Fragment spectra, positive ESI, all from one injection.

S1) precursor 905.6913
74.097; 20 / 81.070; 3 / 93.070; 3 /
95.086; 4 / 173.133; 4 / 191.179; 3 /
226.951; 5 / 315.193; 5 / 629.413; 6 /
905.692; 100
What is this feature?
By mass alone: 95.086 C7H11+, 93.070 C7H9+, 81.070 C6H9+. Retention 798 s.

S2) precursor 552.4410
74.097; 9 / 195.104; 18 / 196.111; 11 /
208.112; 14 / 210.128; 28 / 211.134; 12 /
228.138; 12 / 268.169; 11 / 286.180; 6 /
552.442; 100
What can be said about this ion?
Unknown. Retention 799 s.

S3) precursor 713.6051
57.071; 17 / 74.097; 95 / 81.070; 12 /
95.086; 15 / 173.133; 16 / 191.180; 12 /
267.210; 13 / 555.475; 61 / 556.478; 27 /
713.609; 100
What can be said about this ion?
By mass alone: 95.086 C7H11+, 81.070 C6H9+. Retention 800 s.

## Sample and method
Source given for the study: environmental samples
Acquired on: Q Exactive HF
Preparation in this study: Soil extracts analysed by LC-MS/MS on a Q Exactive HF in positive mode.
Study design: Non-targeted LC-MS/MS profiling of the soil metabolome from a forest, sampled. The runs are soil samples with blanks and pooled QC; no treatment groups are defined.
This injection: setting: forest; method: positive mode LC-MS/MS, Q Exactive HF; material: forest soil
Study: Tuebingen Forest Soil Meta-Metabolome
